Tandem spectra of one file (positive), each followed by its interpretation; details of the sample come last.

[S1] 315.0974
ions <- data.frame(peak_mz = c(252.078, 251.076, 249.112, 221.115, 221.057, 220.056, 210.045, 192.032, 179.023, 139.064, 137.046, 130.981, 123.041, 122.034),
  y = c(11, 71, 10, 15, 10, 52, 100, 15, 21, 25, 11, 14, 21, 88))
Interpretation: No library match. Formula: undetermined. Losses from the precursor: C6H8O6 to 139.064. Fragments with one fitting formula: 137.046 C5H5N4O+. RT 0.4 min.

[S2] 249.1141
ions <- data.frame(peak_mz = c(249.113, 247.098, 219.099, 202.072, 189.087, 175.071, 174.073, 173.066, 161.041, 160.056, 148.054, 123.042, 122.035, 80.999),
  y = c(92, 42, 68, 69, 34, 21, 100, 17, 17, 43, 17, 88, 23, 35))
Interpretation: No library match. Formula: undetermined. RT 0.4 min.

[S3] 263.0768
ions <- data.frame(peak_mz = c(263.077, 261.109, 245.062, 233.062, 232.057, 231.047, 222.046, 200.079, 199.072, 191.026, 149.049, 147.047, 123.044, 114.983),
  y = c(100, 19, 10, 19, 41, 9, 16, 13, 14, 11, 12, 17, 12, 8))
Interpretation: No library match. Formula: undetermined. RT 0.6 min.

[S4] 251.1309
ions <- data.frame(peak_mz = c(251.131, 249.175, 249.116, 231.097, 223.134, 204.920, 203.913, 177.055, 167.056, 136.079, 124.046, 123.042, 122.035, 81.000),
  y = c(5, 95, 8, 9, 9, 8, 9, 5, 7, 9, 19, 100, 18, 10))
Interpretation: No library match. Formula: undetermined. RT 0.6 min.

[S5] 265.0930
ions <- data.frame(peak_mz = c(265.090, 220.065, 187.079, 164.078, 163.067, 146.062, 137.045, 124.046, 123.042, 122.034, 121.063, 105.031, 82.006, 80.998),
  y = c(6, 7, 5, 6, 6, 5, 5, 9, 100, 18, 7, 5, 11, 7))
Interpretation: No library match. Formula: undetermined. Fragments with one fitting formula: 137.045 C5H5N4O+, 122.034 C5H4N3O+. RT 1.6 min.

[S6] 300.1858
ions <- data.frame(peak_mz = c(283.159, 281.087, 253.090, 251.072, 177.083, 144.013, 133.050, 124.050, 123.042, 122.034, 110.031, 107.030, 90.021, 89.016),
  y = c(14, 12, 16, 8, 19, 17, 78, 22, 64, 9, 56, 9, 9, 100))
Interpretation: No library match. Formula: undetermined. Losses from the precursor: NH3 to 283.159. Fragments with one fitting formula: 124.050 C5H6N3O+. RT 2.1 min.

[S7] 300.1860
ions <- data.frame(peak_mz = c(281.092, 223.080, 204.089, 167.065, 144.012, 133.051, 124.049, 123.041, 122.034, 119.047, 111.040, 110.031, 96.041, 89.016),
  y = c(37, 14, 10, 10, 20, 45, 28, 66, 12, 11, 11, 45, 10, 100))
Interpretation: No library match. Formula: undetermined. RT 2.2 min.

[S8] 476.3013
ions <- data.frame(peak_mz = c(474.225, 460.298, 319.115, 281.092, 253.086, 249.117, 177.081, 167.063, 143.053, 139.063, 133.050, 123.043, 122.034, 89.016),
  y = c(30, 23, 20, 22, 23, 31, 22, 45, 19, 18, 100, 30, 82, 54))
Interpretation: Best ion formula, uncertain: C27H42NO6+. RT 2.4 min.

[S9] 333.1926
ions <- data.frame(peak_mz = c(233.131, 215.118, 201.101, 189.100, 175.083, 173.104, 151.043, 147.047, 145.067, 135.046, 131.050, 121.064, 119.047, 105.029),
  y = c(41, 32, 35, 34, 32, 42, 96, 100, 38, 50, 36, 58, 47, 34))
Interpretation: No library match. Formula: undetermined. RT 2.9 min.

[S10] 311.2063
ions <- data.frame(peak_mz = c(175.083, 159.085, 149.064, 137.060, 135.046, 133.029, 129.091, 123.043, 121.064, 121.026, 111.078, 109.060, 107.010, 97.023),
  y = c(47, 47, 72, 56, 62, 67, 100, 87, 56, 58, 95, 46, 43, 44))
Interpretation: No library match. Formula: undetermined. Fragments with one fitting formula: 129.091 C7H13O2+. RT 3.0 min.

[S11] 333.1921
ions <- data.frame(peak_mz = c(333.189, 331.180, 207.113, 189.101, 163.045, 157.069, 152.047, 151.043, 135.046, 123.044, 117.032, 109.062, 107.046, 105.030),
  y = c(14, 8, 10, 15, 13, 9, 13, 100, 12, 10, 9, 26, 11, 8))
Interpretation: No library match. Formula: undetermined. RT 3.1 min.

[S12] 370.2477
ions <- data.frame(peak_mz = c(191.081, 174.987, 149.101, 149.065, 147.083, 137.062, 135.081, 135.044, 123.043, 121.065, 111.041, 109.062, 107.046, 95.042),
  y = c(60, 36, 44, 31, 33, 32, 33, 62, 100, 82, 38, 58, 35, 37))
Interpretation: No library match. Formula: undetermined. Fragments with one fitting formula: 121.065 C8H9O+. RT 3.2 min.

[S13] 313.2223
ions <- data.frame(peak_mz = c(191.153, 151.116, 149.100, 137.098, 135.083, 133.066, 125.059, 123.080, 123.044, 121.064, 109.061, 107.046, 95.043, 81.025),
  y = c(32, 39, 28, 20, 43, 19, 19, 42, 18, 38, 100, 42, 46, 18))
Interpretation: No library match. Formula: undetermined. RT 3.2 min.

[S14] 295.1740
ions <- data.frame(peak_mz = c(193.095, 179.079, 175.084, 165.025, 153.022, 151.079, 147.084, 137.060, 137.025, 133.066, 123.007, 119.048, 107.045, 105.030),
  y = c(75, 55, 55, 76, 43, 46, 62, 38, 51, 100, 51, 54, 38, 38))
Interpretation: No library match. Formula: undetermined. Fragments with one fitting formula: 137.060 C8H9O2+. RT 3.2 min.

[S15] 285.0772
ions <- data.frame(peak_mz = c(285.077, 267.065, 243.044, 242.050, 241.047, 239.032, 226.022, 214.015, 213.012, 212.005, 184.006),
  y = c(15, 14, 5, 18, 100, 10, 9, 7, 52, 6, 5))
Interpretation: Best ion formula, uncertain: C16H13O5+. This scan alone may not settle the call. Much of the strong signal is not assigned to this ion. RT 3.3 min.

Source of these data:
Sample origin: Pseudo-nitzschia multistriata
Instrument: impact HD
Run details: material: culture supernatant (exometabolome); extract: methanol; C18 solid phase extraction
Dataset: Pseudo-nitzschia multistriata
